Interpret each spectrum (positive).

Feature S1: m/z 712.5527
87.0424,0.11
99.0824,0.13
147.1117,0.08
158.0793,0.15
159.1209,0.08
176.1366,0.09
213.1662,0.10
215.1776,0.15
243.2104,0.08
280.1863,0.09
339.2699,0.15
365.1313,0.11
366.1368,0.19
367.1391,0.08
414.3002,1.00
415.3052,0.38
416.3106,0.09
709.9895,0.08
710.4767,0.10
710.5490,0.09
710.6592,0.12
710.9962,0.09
Ion formula C44H74NO6+; adduct and structure open. A better scan would help confirm this. tR 9.1 min.

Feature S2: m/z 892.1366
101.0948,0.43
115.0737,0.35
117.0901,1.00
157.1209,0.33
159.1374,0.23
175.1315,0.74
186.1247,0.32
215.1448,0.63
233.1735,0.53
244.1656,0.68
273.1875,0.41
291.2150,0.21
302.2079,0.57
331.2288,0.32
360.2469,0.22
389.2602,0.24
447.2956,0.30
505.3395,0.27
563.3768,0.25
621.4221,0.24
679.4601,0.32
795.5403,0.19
Fragments with one fitting formula: 159.1374 C9H19O2+, 117.0901 C6H13O2+. tR 9.3 min.

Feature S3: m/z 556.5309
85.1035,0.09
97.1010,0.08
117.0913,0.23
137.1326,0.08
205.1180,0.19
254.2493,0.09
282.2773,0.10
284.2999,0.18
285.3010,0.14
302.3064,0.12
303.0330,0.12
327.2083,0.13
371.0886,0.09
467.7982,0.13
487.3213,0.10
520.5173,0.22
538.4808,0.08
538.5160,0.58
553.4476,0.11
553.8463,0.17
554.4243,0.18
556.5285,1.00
Ion formula C34H70NO4+; adduct and structure open. A better scan would help confirm this. tR 9.4 min.

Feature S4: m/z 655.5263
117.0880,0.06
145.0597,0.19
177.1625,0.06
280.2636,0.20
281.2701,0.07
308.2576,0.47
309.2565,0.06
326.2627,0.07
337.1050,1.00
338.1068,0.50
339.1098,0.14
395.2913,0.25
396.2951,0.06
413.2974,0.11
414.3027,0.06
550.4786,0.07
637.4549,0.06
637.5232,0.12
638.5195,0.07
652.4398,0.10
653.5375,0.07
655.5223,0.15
Ion formula C37H71N2O7+; adduct and structure open. A better scan would help confirm this. tR 9.4 min.

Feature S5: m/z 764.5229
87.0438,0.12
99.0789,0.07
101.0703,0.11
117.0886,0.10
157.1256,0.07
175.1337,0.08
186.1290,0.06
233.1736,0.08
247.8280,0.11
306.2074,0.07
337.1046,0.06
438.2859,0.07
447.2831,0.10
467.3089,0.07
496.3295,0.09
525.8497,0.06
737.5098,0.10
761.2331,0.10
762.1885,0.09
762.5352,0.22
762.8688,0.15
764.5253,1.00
Mass differences fit HCN to 737.5098. Fragments with one fitting formula: 101.0703 C4H9N2O+, 87.0438 C4H7O2+. tR 9.2 min.

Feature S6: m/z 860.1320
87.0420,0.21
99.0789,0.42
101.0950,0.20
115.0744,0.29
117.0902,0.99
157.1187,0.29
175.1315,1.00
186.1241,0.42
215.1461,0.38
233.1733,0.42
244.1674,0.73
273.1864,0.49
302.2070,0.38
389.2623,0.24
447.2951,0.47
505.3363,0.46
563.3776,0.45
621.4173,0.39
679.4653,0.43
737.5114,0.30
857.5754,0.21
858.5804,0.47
Fragments with one fitting formula: 117.0902 C6H13O2+. tR 9.2 min.

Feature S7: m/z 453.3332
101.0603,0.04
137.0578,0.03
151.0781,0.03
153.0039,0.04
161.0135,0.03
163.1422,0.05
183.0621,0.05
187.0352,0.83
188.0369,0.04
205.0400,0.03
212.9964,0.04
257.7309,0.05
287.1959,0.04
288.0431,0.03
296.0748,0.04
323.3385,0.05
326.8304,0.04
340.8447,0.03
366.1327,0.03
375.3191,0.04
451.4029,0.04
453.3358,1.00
Tentative composition C30H45O3+. A better scan would help confirm this. tR 9.2 min.

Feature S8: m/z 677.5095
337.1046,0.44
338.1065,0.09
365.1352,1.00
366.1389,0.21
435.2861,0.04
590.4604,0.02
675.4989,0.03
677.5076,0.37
Tentative composition C37H70N2NaO7+. tR 9.4 min.

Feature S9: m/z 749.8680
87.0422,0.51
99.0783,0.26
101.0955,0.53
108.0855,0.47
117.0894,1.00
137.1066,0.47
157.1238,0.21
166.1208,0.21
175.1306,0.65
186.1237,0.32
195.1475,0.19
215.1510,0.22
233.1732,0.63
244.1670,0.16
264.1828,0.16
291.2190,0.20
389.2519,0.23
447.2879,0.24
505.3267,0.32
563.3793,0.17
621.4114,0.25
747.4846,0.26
Fragments with one fitting formula: 137.1066 C8H13N2+, 101.0955 C6H13O+. tR 9.3 min.

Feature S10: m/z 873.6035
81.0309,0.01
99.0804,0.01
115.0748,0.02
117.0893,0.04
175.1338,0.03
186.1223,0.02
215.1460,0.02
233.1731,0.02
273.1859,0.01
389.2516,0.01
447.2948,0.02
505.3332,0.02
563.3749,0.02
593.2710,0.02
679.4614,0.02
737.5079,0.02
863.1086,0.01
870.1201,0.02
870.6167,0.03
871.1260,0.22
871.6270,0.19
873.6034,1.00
Fragments with one fitting formula: 115.0748 C6H11O2+, 99.0804 C6H11O+. tR 9.1 min.

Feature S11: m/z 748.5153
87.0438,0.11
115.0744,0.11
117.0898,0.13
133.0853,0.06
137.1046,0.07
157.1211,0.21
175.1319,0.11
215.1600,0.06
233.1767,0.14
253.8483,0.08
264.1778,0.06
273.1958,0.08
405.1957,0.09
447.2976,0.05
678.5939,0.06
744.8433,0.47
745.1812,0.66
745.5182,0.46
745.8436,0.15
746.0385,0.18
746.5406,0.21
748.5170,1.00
Fragments with one fitting formula: 133.0853 C6H13O3+, 115.0744 C6H11O2+, 87.0438 C4H7O2+. tR 9.1 min.

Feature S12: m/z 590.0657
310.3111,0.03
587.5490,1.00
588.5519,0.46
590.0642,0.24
Likely inorganic or metal-containing ion. A better scan would help confirm this. tR 9.1 min.

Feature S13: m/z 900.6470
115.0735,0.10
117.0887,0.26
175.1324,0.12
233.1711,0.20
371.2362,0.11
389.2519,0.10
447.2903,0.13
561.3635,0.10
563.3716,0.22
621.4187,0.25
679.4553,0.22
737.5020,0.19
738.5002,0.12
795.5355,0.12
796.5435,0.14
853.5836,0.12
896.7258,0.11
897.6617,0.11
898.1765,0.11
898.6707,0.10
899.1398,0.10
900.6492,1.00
No annotation. tR 9.3 min.

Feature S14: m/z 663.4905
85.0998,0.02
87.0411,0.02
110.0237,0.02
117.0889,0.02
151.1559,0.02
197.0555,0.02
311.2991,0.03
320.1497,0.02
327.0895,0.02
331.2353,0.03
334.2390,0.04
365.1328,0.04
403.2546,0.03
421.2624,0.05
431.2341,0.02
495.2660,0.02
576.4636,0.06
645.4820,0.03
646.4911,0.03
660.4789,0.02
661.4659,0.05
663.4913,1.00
Tentative composition C36H68N2NaO7+. A better scan would help confirm this. tR 9.2 min.

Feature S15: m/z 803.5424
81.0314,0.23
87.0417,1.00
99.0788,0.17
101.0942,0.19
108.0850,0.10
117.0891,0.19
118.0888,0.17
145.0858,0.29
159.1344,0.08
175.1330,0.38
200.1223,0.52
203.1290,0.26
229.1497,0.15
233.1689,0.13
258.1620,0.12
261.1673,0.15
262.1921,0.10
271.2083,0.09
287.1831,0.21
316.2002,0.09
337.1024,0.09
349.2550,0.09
Tentative composition C48H76NaO8+. A better scan would help confirm this. tR 9.1 min.

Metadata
Organism or sample type: Homo sapiens
Instrument: maXis
Material: feces
Study: Danone fermentation study
